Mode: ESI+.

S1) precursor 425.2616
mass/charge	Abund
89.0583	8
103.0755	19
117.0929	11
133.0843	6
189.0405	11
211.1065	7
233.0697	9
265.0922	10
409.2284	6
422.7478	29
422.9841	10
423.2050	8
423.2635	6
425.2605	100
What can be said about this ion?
Small ions: 117.0929 C6H13O2+, 89.0583 C4H9O2+. Often a marker: 89.0583 (polyethylene glycol unit); isomers are possible. tR 311 s.

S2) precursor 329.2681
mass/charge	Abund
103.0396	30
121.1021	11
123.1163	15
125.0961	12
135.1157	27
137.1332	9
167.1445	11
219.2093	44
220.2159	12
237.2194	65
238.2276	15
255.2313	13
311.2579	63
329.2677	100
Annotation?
Likely formula C19H36O4 ([M+H]+, ion C19H37O4+). tR 399 s.
Fragment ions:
329.2677 = precursor
311.2579 = C19H35O3+ loss of H2O
255.2313 = C16H31O2+ loss of C3H6O2
237.2194 = C16H29O+ loss of C3H8O3
219.2093 = C16H27+ loss of C3H10O4
167.1445 = C11H19O+ loss of C8H18O3
137.1332 = C10H17+ loss of C9H20O4
135.1157 = C10H15+ loss of C9H22O4
125.0961 = C8H13O+
123.1163 = C9H15+
121.1021 = C9H13+
103.0396 = C4H7O3+

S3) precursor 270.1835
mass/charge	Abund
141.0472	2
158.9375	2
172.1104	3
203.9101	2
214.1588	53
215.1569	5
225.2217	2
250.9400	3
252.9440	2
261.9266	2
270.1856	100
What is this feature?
Likely formula C18H23NO ([M+H]+, ion C18H24NO+). This scan alone may not settle the call. tR 383 s.
Fragment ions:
270.1856 = precursor
214.1588 = C15H20N+ loss of C3H4O
172.1104 = C12H14N+ loss of C6H10O

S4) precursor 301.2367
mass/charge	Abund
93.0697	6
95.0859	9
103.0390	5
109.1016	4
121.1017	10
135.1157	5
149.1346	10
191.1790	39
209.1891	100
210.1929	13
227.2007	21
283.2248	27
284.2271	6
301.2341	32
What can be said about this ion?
Likely formula C17H32O4 ([M+H]+, ion C17H33O4+). Likely class: Glycerolipids. tR 364 s.
Fragment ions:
301.2341 = precursor
283.2248 = C17H31O3+ loss of H2O
227.2007 = C14H27O2+ loss of C3H6O2
209.1891 = C14H25O+ loss of C3H8O3
191.1790 = C14H23+ loss of C3H10O4
135.1157 = C10H15+ loss of C7H18O4
121.1017 = C9H13+ loss of C8H20O4
109.1016 = C8H13+ loss of C9H20O4
103.0390 = C4H7O3+ loss of C13H26O
95.0859 = C7H11+
93.0697 = C7H9+

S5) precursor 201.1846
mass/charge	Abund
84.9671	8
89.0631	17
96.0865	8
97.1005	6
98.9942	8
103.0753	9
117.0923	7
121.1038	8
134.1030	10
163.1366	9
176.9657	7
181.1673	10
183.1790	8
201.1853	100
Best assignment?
Tentative composition C12H25O2+. tR 376 s.

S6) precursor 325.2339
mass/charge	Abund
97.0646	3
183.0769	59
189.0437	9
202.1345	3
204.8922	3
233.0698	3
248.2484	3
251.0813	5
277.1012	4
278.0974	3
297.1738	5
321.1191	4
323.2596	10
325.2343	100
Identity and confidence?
Composition C17H34NaO4+; not identified further. Another ion of the same compound would help confirm this. tR 385 s.

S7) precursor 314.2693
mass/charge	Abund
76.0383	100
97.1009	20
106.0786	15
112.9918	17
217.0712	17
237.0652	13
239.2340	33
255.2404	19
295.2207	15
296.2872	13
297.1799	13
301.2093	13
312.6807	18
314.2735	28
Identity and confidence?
Tentatively N-palmitoylglycine, CCCCCCCCCCCCCCCC(=O)NCC(=O)O or a related isomer (C18H35NO3, [M+H]+). tR 408 s.

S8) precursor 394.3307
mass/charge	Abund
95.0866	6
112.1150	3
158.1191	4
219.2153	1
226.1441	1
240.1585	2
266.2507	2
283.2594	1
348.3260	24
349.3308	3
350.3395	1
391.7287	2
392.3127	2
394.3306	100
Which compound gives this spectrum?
Tentative composition C24H44NO3+. tR 407 s.
Fragment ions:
394.3306 = precursor
350.3395 = C23H44NO+ loss of CO2
348.3260 = C23H42NO+ loss of CH2O2
266.2507 = C17H32NO+ loss of C7H12O2
240.1585 = C13H22NO3+ loss of C11H22
226.1441 = C12H20NO3+ loss of C12H24
158.1191 = C8H16NO2+
95.0866 = C7H11+

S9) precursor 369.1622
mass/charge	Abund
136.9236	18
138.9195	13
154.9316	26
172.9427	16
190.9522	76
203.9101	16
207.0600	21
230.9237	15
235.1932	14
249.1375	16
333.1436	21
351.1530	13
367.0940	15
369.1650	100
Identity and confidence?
Precursor loses H2O to 351.1530, 2 H2O to 333.1436. tR 374 s.

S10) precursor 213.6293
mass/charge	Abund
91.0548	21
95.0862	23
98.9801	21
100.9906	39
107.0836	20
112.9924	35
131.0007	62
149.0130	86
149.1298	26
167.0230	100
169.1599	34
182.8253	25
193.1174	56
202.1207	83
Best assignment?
No annotation. tR 405 s.

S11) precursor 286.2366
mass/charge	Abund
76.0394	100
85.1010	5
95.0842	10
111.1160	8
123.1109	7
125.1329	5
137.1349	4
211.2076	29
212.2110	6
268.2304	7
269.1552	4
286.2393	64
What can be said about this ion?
[M+H]+ of C16H31NO3; probably Gly-C14:0, CCCCCCCCCCCCCC(=O)NCC(=O)O or a near isomer. Likely class: Carboxylic acids and derivatives. tR 368 s.
Fragment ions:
286.2393 = precursor
268.2304 = C16H30NO2+ loss of H2O
211.2076 = C14H27O+ loss of C2H5NO2
125.1329 = C9H17+ loss of C7H15NO3
111.1160 = C8H15+ loss of C8H17NO3
95.0842 = C7H11+ loss of C9H21NO3
85.1010 = C6H13+
76.0394 = C2H6NO2+
Candidates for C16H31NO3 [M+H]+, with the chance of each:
Gly-C14:0, CCCCCCCCCCCCCC(=O)NCC(=O)O (0.84)
none of these (0.16)

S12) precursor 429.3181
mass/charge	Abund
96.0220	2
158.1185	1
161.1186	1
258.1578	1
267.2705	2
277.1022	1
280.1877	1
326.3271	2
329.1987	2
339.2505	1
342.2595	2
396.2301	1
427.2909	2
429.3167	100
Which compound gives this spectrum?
Composition C22H46NaO6+; not identified further. Another ion of the same compound would help confirm this. tR 400 s.

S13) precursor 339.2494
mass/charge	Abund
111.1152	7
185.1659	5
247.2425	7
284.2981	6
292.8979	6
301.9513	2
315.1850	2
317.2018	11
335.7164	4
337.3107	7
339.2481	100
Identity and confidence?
Tentative composition C18H36NaO4+. Another ion of the same compound would help confirm this. tR 412 s.

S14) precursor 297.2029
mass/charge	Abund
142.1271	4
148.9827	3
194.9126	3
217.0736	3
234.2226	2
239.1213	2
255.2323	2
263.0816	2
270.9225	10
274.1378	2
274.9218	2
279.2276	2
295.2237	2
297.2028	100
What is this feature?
Composition C15H30NaO4+; not identified further. Another ion of the same compound would help confirm this. tR 349 s.

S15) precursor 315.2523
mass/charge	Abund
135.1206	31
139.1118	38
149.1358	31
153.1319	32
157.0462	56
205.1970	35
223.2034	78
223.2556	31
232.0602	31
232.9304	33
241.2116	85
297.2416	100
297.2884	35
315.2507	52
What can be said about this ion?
Likely the lipid MG 15:1 (C18H34O4, [M+H]+). Some main peaks are unassigned, so the spectrum may be mixed. tR 381 s.

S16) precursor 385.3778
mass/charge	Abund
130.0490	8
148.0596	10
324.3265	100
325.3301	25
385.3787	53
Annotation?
Likely formula C23H48N2O2 ([M+H]+, ion C23H49N2O2+). This scan alone may not settle the call. tR 388 s.
Fragment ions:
385.3787 = precursor
324.3265 = C21H42NO+ loss of C2H7NO
Candidates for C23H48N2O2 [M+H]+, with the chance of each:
N,N-dimethyl-3-(octadecanoylamino)propan-1-amine oxide, CCCCCCCCCCCCCCCCCC(=O)NCCC[N+](C)(C)[O-] (0.31)
none of these (0.69)

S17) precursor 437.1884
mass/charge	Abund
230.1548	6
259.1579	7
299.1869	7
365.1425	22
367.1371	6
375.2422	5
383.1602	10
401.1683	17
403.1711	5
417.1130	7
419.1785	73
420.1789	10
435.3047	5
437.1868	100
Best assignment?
Precursor loses H2O to 419.1785, 2 H2O to 401.1683, 3 H2O to 383.1602. Candidate ion formulas, none certain: C16H29N4O10+ (71% of fragment height). tR 370 s.

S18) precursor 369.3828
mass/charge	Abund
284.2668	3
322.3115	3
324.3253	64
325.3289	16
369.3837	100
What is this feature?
[M+H]+ of C23H48N2O; probably Stearamidopropyl dimethylamine, CCCCCCCCCCCCCCCCCC(=O)NCCCN(C)C or a near isomer. Likely class: Fatty Acyls. This scan alone may not settle the call. tR 395 s.
Fragment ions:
369.3837 = precursor
324.3253 = C21H42NO+ loss of C2H7N
Candidates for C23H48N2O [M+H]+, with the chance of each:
Stearamidopropyl dimethylamine, CCCCCCCCCCCCCCCCCC(=O)NCCCN(C)C (0.73)
none of these (0.27)

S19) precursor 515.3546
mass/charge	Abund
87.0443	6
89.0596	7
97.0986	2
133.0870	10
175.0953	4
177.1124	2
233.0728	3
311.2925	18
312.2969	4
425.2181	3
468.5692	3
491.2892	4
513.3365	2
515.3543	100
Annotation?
Tentatively CCCCCCCCCCCCCC(=O)OCCOCCOCCOCCOCCOCCO or a related isomer (C26H52O8, [M+Na]+). Likely class: Fatty Acyls. Another ion of the same compound would help confirm this. tR 420 s.
Fragment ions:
515.3543 = precursor
311.2925 = C20H39O2+
177.1124 = C8H17O4+
175.0953 = C8H15O4+
133.0870 = C6H13O3+
89.0596 = C4H9O2+
87.0443 = C4H7O2+

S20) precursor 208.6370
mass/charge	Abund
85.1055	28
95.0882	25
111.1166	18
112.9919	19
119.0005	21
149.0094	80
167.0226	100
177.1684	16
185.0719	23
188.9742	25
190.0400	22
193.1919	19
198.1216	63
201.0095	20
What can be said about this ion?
Unassigned. tR 384 s.

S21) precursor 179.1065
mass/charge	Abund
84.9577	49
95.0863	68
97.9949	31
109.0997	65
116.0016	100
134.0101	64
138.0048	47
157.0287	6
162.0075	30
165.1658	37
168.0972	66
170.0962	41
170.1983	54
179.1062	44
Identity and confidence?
Tentative composition C11H15O2+. Some main peaks are unassigned, so the spectrum may be mixed. tR 375 s.

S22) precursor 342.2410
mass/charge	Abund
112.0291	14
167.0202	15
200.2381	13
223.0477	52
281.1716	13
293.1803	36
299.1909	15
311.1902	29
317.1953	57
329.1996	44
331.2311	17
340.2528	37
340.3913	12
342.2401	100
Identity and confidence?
No annotation. tR 406 s.

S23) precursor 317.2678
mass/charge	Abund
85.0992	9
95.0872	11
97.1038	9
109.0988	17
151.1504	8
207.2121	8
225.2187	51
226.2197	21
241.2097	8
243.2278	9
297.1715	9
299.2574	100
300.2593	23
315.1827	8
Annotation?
Composition C18H37O4+; not identified further. This scan alone may not settle the call. tR 412 s.

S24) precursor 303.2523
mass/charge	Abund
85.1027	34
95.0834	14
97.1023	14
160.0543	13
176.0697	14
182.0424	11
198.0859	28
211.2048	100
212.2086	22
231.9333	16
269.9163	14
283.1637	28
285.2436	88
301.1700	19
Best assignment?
A weak lead: MG 14:0, C17H34O4, [M+H]+. tR 392 s.
Fragment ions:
285.2436 = C17H33O3+ loss of H2O
211.2048 = C14H27O+ loss of C3H8O3
97.1023 = C7H13+
85.1027 = C6H13+

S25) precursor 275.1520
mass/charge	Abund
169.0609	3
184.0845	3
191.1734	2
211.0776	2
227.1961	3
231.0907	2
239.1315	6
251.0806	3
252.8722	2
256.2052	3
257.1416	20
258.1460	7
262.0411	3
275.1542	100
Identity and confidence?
Precursor loses H2O to 257.1416, 2 H2O to 239.1315. tR 376 s.

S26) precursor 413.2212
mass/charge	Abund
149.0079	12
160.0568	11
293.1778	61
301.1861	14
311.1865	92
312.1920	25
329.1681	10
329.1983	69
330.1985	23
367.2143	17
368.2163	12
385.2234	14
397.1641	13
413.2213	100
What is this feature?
Precursor loses CO to 385.2234, CH2O2 to 367.2143. Candidate ion formulas, none certain: C19H33N4O4S+ (82% of fragment height). tR 406 s.

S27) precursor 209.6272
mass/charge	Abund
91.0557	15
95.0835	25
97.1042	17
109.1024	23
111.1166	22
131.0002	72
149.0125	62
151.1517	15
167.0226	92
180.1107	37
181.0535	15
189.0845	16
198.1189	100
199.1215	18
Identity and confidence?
Not annotated. tR 390 s.

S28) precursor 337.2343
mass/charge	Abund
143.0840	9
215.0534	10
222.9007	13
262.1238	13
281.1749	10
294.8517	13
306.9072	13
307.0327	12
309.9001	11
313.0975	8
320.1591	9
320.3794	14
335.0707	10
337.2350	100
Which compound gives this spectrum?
Tentative composition C20H33O4+. This scan alone may not settle the call. tR 387 s.

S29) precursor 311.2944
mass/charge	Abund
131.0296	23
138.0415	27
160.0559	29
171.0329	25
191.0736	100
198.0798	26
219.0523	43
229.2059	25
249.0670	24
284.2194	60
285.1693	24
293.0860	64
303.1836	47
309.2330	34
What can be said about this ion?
Tentative composition C20H39O2+. This scan alone may not settle the call. Some main peaks are unassigned, so the spectrum may be mixed. tR 418 s.

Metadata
Organism: Homo sapiens
MS platform: maXis
Sample metadata: material: facial skin swab; method: C18 reverse phase, ESI positive, maXis; extract: ethanol-water 1:1; clinical group: healthy
Title: Shiseido skin samples
Tags: skin, beauty products
Repository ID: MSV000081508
